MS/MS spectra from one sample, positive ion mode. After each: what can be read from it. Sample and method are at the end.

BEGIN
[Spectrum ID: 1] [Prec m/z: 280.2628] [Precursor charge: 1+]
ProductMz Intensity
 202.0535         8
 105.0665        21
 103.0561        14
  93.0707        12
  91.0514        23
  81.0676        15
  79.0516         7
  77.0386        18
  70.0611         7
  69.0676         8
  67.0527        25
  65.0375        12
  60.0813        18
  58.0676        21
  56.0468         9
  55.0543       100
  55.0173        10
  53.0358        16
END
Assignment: C18H34NO+; most likely C18H33NO as [M+H]+. No structure assigned. This scan alone may not settle the call. Retention 2.8 min.
Fragment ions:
- 55.0173: C3H3O+
- 55.0543: C4H7+
- 60.0813: C3H10N+
- 65.0375: C5H5+
- 67.0527: C5H7+
- 77.0386: C6H5+
- 93.0707: C7H9+ (loss of C11H25NO)

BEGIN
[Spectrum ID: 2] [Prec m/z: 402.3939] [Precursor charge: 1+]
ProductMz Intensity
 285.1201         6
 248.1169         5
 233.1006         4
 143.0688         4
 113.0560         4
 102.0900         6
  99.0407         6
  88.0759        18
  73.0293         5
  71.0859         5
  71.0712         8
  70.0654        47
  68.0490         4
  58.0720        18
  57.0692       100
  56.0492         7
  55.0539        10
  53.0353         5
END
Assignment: Best ion formula, uncertain: C24H52NO3+. Retention 2.8 min.
Chance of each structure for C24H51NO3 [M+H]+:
- 2-[2-(2-hydroxyethoxy)ethyl-octadecylamino]ethanol, CCCCCCCCCCCCCCCCCCN(CCO)CCOCCO, p=34%
- 2-[2-hydroxyethyl(2-octadecoxyethyl)amino]ethanol, CCCCCCCCCCCCCCCCCCOCCN(CCO)CCO, p=4%
- something else, p=62%
Fragment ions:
- 55.0539: C4H7+
- 56.0492: C3H6N+
- 57.0692: C4H9+
- 68.0490: C4H6N+
- 70.0654: C4H8N+
- 71.0859: C5H11+
- 73.0293: C3H5O2+
- 88.0759: C4H10NO+
- 102.0900: C5H12NO+

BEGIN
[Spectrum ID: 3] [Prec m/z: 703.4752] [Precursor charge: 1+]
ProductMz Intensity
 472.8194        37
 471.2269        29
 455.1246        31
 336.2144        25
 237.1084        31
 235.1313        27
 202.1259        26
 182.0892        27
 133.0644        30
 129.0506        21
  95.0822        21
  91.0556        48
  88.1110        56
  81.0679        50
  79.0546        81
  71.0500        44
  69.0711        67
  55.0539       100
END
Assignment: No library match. No confident formula. Small ions: 88.1110 C5H14N+, 79.0546 C6H7+, 69.0711 C5H9+, 55.0539 C4H7+. Retention 2.9 min.

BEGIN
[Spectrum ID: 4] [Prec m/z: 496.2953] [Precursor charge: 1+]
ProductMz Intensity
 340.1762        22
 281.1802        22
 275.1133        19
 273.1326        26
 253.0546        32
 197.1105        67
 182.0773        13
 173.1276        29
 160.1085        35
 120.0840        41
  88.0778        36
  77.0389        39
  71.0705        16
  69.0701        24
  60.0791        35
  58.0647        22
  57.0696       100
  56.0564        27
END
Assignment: Best ion formula, uncertain: C28H44NNaO3P+. This ion alone may not settle the call. Retention 2.9 min.

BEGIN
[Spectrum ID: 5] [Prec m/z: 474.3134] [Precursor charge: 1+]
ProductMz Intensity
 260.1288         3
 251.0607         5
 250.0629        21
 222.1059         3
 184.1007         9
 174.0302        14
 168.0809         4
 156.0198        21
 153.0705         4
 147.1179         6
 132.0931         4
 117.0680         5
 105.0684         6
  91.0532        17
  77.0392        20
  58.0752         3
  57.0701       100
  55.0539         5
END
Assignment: Best ion formula, uncertain: C28H45NO3P+. Class: Benzene and substituted derivatives. Retention 2.9 min.
Chance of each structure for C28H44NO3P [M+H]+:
- CC(C)(C)c1ccc(OP(N)(=O)Oc2ccc(C(C)(C)C)cc2C(C)(C)C)c(C(C)(C)C)c1 (in silico), p=15%
- something else, p=85%
Fragment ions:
- 55.0539: C4H7+
- 57.0701: C4H9+
- 77.0392: C6H5+
- 91.0532: C7H7+
- 105.0684: C8H9+
- 117.0680: C9H9+
- 147.1179: C11H15+
- 153.0705: C12H9+
- 174.0302: C6H9NO3P+

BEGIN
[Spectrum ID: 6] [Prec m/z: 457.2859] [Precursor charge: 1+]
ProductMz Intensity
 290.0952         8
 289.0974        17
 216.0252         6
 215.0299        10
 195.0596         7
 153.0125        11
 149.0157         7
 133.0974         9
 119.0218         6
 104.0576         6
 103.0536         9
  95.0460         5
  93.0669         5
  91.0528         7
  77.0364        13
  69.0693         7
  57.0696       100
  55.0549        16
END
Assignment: Best ion formula, uncertain: C28H42O3P+. This ion alone may not settle the call. Retention 3.0 min.
Fragment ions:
- 55.0549: C4H7+
- 57.0696: C4H9+
- 69.0693: C5H9+
- 91.0528: C7H7+
- 103.0536: C8H7+
- 289.0974: C16H18O3P+ (loss of C12H24)

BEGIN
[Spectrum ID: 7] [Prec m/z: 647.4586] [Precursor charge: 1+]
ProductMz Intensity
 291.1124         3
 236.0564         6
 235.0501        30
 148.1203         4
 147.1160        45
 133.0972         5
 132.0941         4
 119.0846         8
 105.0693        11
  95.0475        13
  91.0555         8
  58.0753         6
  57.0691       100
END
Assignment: Tentatively Irgafos 168, CC(C)(C)c1ccc(OP(Oc2ccc(C(C)(C)C)cc2C(C)(C)C)Oc2ccc(C(C)(C)C)cc2C(C)(C)C)c(C(C)(C)C)c1 (C42H63O3P, [M+H]+). Retention 3.0 min.
Chance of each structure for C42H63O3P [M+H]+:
- Irgafos 168, CC(C)(C)c1ccc(OP(Oc2ccc(C(C)(C)C)cc2C(C)(C)C)Oc2ccc(C(C)(C)C)cc2C(C)(C)C)c(C(C)(C)C)c1, p=53%
- something else, p=47%
Fragment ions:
- 57.0691: C4H9+
- 91.0555: C7H7+
- 105.0693: C8H9+
- 119.0846: C9H11+
- 147.1160: C11H15+
- 235.0501: C12H12O3P+

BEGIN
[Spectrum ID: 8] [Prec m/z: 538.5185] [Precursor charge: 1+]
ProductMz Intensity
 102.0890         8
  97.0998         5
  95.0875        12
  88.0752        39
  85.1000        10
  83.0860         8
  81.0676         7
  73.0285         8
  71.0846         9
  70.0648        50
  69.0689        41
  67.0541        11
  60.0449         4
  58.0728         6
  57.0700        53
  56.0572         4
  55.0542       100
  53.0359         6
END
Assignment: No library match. Formula candidates: C34H68NO3+, score 0.74. If right, neutral C34H67NO3, [M+H]+. If C34H68NO3+: assigned ions: 97.0998 C7H13+, 88.0752 C4H10NO+, 85.1000 C6H13+, 83.0860 C6H11+, 73.0285 C3H5O2+, 71.0846 C5H11+, 70.0648 C4H8N+, 69.0689 C5H9+, 67.0541 C5H7+, 57.0700 C4H9+, 55.0542 C4H7+. Retention 3.0 min.

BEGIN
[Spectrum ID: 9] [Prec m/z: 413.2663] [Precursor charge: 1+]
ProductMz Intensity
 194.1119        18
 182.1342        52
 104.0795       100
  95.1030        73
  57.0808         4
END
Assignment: Best ion formula, uncertain: C24H38NaO4+. This scan alone may not settle the call. Much of the strong signal is not assigned to this ion. Retention 3.1 min.

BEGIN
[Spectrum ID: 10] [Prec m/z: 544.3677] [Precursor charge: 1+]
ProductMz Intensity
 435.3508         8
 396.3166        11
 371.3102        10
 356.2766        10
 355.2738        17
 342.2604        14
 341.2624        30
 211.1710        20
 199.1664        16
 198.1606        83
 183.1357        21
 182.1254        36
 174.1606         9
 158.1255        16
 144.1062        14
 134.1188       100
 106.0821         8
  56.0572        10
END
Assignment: Best ion formula, uncertain: C38H46N3+. This scan alone may not settle the call. Much of the strong signal is not assigned to this ion. Retention 3.1 min.

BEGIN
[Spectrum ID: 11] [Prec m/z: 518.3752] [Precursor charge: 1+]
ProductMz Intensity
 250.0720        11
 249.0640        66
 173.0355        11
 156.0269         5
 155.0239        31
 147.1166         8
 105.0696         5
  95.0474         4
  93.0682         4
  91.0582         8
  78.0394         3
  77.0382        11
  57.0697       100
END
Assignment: C31H53NO3P+; most likely C31H49O3P as [M+NH4]+. No structure assigned. Class: Benzene and substituted derivatives. Retention 3.1 min.
Fragment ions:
- 57.0697: C4H9+
- 77.0382: C6H5+
- 93.0682: C7H9+
- 105.0696: C8H9+
- 147.1166: C11H15+
- 173.0355: C7H10O3P+

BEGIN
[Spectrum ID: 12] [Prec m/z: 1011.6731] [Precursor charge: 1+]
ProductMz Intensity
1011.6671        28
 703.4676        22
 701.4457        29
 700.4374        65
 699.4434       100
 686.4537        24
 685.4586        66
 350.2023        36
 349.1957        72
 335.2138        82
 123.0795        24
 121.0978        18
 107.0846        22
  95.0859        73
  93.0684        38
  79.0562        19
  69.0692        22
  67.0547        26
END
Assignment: Best ion formula, uncertain: C57H96NaO13+. Retention 3.1 min.
Fragment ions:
- 67.0547: C5H7+
- 69.0692: C5H9+
- 95.0859: C7H11+
- 107.0846: C8H11+
- 123.0795: C8H11O+
- 1011.6671: precursor

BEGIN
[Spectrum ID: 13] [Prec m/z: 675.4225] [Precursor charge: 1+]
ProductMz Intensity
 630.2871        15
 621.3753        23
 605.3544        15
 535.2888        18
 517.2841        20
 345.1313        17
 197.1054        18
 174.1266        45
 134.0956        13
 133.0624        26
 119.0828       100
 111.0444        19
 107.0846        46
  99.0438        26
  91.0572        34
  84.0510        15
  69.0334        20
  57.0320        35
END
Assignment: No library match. No confident formula. Small ions: 57.0320 C3H5O+. Retention 3.1 min.

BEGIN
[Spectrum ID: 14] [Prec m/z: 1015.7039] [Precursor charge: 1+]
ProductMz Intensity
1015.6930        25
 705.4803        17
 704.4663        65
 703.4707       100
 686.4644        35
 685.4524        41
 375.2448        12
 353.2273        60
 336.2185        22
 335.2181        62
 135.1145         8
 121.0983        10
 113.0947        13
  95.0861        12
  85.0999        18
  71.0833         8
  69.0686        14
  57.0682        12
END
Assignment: Best ion formula, uncertain: C57H100NaO13+. Retention 3.2 min.
Fragment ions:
- 57.0682: C4H9+
- 69.0686: C5H9+
- 85.0999: C6H13+
- 95.0861: C7H11+
- 113.0947: C7H13O+
- 1015.6930: precursor

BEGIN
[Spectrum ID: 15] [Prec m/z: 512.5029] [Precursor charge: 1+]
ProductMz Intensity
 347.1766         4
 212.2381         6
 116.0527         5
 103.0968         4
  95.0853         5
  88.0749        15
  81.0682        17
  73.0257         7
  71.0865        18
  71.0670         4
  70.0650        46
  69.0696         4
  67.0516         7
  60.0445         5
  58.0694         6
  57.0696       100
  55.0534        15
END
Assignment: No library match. Formula candidates: C32H66NO3+, score 0.80. If C32H66NO3+: fragment formulas: 212.2381 C14H30N+, 95.0853 C7H11+, 88.0749 C4H10NO+, 81.0682 C6H9+, 71.0865 C5H11+, 70.0650 C4H8N+, 69.0696 C5H9+, 60.0445 C2H6NO+, 57.0696 C4H9+, 55.0534 C4H7+. Retention 3.2 min.

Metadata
Species: Antarctic bacteria
Acquired on: Agilent QTOF
Medium: CGA
Dataset: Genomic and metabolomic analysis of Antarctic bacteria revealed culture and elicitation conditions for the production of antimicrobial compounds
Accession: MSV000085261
